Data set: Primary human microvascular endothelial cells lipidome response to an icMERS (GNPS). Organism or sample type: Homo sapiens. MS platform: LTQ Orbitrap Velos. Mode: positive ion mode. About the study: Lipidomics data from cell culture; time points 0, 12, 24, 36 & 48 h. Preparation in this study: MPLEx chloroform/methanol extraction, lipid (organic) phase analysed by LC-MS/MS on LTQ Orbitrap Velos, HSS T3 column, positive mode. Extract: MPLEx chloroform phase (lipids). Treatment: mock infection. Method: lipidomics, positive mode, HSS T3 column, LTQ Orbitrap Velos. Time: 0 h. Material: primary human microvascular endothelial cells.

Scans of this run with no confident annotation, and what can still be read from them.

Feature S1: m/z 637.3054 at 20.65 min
147.1171: 1.4 / 239.0472: 1.3 / 295.1104: 1.1 / 337.0241: 6.6 = C11H15O8P2+ / 393.0869: 16.3 = C15H23O8P2+ / 469.1187: 4.4 = C21H27O8P2+ loss of C12H24 / 525.1812: 38.6 = C25H35O8P2+ loss of C8H16 / 581.2434: 100.0 = C29H43O8P2+ loss of C4H8 / 637.3066: 13.2 = C33H51O8P2+ (precursor)
Identity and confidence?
Ion formula probably C33H51O8P2+. Another ion of the same compound would help confirm this. Estimated probability 0.68.

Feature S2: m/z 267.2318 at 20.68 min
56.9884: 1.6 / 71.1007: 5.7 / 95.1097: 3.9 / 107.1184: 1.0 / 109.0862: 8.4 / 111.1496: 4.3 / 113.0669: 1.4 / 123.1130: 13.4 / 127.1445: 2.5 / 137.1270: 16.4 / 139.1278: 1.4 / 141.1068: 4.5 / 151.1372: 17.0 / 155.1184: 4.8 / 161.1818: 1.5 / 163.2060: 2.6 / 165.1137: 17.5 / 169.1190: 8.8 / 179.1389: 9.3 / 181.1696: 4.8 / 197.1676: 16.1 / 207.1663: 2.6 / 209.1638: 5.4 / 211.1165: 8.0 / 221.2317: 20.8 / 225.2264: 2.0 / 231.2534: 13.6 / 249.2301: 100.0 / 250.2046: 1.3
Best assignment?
Composition C17H31O2+; not identified further. A better scan would help confirm this. Some main peaks are unassigned, so the spectrum may be mixed.

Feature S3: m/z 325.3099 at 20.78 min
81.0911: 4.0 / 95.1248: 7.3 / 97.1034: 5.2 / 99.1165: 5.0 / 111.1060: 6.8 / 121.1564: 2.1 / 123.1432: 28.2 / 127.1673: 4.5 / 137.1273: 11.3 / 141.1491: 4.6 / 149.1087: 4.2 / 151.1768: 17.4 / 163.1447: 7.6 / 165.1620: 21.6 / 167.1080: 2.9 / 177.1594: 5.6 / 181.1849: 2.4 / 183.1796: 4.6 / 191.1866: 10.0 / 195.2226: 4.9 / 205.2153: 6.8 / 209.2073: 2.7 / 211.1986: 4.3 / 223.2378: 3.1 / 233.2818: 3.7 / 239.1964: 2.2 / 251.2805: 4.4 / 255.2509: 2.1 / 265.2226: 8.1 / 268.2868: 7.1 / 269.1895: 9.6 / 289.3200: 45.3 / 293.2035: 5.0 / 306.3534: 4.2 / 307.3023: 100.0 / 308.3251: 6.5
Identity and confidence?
Ion formula probably C21H41O2+. Some main peaks are unassigned, so the spectrum may be mixed.

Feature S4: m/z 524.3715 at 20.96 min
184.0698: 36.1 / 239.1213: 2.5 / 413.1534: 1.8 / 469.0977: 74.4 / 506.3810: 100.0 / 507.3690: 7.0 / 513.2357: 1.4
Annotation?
Composition C26H55NO7P+; not identified further. Some main peaks are unassigned, so the spectrum may be mixed.

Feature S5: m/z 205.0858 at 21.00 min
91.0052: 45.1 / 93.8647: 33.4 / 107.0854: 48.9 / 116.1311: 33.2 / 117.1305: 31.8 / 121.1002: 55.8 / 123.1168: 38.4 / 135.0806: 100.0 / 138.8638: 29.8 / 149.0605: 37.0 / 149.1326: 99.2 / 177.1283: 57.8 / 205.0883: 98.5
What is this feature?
Ion formula probably C12H13O3+.

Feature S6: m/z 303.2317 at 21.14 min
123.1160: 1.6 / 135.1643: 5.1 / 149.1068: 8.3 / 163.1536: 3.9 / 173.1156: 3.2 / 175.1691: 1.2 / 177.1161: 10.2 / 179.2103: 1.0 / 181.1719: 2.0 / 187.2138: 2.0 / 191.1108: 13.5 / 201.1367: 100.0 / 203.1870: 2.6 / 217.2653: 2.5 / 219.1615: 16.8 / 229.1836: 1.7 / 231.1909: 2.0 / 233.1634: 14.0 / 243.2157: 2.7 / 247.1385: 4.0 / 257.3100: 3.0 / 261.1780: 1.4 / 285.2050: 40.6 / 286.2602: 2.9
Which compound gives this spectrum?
Composition C20H31O2+; not identified further. A better scan would help confirm this. Some main peaks are unassigned, so the spectrum may be mixed.

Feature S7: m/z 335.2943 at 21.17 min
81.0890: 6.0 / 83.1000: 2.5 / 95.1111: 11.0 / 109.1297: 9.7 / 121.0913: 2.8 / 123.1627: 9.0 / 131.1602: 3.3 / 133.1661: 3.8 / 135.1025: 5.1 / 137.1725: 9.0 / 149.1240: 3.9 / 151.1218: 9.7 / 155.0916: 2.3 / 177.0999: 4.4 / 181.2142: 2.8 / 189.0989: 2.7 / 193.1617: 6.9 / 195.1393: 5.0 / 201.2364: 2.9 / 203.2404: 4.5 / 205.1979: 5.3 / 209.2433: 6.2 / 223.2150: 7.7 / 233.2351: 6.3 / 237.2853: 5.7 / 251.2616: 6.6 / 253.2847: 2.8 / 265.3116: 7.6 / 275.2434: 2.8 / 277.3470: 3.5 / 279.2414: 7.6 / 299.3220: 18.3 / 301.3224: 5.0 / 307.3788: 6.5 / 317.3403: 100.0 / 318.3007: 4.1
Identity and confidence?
Composition C22H39O2+; not identified further. A better scan would help confirm this. Some main peaks are unassigned, so the spectrum may be mixed.

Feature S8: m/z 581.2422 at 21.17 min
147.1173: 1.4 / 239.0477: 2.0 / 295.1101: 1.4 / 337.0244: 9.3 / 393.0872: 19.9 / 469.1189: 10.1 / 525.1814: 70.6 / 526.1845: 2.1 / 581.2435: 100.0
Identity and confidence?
Candidate ion formulas, none certain: C29H43O8P2+ (score 0.11, explains 94%). Neutral losses: C4H8 to 525.1814.

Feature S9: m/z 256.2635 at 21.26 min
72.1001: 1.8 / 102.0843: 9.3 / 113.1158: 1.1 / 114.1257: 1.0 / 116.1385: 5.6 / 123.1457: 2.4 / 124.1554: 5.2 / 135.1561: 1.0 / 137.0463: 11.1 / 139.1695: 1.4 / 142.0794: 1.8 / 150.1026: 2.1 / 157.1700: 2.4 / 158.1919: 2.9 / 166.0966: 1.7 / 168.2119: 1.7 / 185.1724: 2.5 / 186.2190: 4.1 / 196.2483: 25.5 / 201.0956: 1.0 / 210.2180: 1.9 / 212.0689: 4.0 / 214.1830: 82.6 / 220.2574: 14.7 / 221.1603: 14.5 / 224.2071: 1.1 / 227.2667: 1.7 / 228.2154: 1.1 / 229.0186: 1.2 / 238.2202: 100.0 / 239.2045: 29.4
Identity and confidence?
Ion formula probably C16H34NO+. Some main peaks are unassigned, so the spectrum may be mixed.

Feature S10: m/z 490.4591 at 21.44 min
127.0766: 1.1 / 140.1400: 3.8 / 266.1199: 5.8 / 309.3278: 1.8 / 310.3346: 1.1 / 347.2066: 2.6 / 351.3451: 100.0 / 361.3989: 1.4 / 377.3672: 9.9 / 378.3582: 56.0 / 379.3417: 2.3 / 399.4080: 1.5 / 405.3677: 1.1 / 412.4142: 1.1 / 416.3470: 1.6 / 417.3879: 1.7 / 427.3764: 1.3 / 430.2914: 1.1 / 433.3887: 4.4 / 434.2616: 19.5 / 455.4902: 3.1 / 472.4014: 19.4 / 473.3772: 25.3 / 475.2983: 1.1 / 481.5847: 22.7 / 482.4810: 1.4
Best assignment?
Composition C28H56N7+; not identified further. A better scan would help confirm this.

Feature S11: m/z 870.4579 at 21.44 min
95.0492: 1.2 / 105.0697: 2.0 / 107.0491: 8.4 = C7H7O+ / 133.0650: 13.8 = C9H9O+ / 133.0863: 2.1 / 135.0807: 100.0 = C9H11O+ / 147.0803: 1.1 / 173.0964: 21.4 = C12H13O+ / 175.1111: 1.0 / 189.0921: 1.3 / 191.1070: 8.7 = C12H15O2+ / 267.1382: 1.8 / 283.2635: 2.2 / 285.1488: 50.0 = C18H21O3+ / 307.2635: 5.9 = C20H35O2+ / 309.2791: 8.7 = C20H37O2+ / 310.2824: 8.1 / 311.2849: 2.8 / 325.1801: 67.9 = C21H25O3+ / 327.1956: 1.4 / 419.2220: 4.7 = C27H31O4+ / 457.2377: 6.8 = C30H33O4+ / 475.2480: 2.0 / 553.2585: 1.0 / 569.2903: 27.6 = C36H41O6+ / 609.3218: 23.5 = C39H45O6+ / 703.3632: 1.1 / 741.3799: 3.1 / 853.4325: 4.8 = C54H61O9+ loss of NH3
Which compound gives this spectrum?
Likely formula C54H60O9 ([M+NH4]+, ion C54H64NO9+). Likely class: Benzene and substituted derivatives. Estimated probability 0.82.
Chance of each structure for C54H60O9 [M+NH4]+: CC1(C)c2ccc(cc2)OCC(O)COc2ccc(cc2)C(C)(C)c2ccc(cc2)OCC(O)COc2ccc(cc2)C(C)(C)c2ccc(cc2)OCC(O)COc2ccc1cc2 0.16; CC(C)(c1ccc(O)cc1)c1ccc(OCC(O)COc2ccc(C(C)(C)c3ccc(OCC(O)COc4ccc(C(C)(C)c5ccc(OCC6CO6)cc5)cc4)cc3)cc2)cc1 (in silico) 0.06; C=C(C)c1ccccc1OCC(O)COc1ccc(C(C)(C)c2ccc(OCC(O)COc3ccc(C(C)(C)c4ccc(OCC(O)COc5ccccc5)cc4)cc3)cc2)cc1 (in silico) 0.03; not listed 0.75

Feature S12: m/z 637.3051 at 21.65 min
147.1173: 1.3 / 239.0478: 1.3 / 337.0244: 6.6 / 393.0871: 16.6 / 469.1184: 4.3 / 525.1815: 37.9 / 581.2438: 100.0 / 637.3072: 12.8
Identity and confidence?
Candidate ion formulas, none certain: C29H49O15+ (score 0.49, explains 96%). Neutral losses: C4H8 to 581.2438.

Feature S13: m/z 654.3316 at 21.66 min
145.8395: 5.4 / 230.0446: 5.3 = C12H8NO4+ / 252.8506: 4.6 / 329.1134: 4.6 / 434.6705: 5.0 / 505.8112: 5.5 / 525.1827: 23.2 = C25H35O8P2+ loss of C8H19N / 581.2433: 100.0 = C29H43O8P2+ loss of C4H11N / 627.5242: 5.0 / 637.3085: 41.2 = C33H51O8P2+ loss of NH3
What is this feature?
Ion formula probably C33H54NO8P2+. Estimated probability 0.58.
Chance of each structure for C33H50O8P2 [M+NH4]+: CC(C)(C)c1ccc(OP2(=O)OCC3(CO2)COP(=O)(Oc2ccc(C(C)(C)C)cc2C(C)(C)C)OC3)c(C(C)(C)C)c1 0.33; not listed 0.67

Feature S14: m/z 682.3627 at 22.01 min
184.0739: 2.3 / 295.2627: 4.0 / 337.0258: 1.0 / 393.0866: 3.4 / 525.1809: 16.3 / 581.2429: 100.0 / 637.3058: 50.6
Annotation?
Candidate ion formulas, none certain: C31H56NO15+ (score 0.39, explains 100%). Neutral losses: C2H7N to 637.3058.

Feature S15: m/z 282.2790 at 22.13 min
95.0854: 8.2 = C7H11+ loss of C11H25NO / 97.0646: 2.7 = C6H9O+ loss of C12H27N / 97.1011: 11.7 = C7H13+ loss of C11H23NO / 100.0756: 5.5 = C5H10NO+ loss of C13H26 / 107.0855: 2.7 = C8H11+ loss of C10H25NO / 109.1012: 6.4 = C8H13+ loss of C10H23NO / 111.0805: 4.0 = C7H11O+ loss of C11H25N / 111.1169: 7.7 = C8H15+ loss of C10H21NO / 114.0914: 8.1 = C6H12NO+ loss of C12H24 / 121.1013: 6.6 = C9H13+ loss of C9H23NO / 123.1169: 4.7 = C9H15+ loss of C9H21NO / 125.0962: 4.1 = C8H13O+ loss of C10H23N / 125.1325: 3.1 = C9H17+ loss of C9H19NO / 128.1072: 7.7 = C7H14NO+ loss of C11H22 / 135.1170: 10.1 = C10H15+ loss of C8H21NO / 137.1326: 3.4 = C10H17+ loss of C8H19NO / 139.1122: 4.5 = C9H15O+ loss of C9H21N / 142.1229: 5.2 = C8H16NO+ loss of C10H20 / 149.1328: 8.8 = C11H17+ loss of C7H19NO / 151.1482: 2.5 = C11H19+ loss of C7H17NO / 153.1276: 3.2 = C10H17O+ loss of C8H19N / 156.1385: 5.5 = C9H18NO+ loss of C9H18 / 163.1485: 6.0 / 165.1644: 2.2 = C12H21+ loss of C6H15NO / 167.1433: 2.6 = C11H19O+ loss of C7H17N / 170.1543: 3.5 = C10H20NO+ loss of C8H16 / 177.1640: 4.6 / 181.1589: 1.8 = C12H21O+ loss of C6H15N / 184.1696: 3.3 = C11H22NO+ loss of C7H14 / 191.1799: 3.5 / 198.1857: 2.5 = C12H24NO+ loss of C6H12 / 212.2014: 3.1 = C13H26NO+ loss of C5H10 / 226.2170: 2.4 = C14H28NO+ loss of C4H8 / 247.2424: 31.7 = C18H31+ loss of H2O + NH3 / 265.2530: 28.1 = C18H33O+ loss of NH3 / 282.2795: 100.0 = C18H36NO+ (precursor)
Best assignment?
A weak lead: FA 18:1 amide, C18H35NO, [M+H]+. Estimated probability 0.61.

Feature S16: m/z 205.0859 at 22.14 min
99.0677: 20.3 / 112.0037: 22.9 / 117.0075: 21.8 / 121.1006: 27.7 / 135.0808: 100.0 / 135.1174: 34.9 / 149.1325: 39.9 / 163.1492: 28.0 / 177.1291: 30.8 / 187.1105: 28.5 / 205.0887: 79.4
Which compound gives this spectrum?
Composition C12H13O3+; not identified further. A better scan would help confirm this.
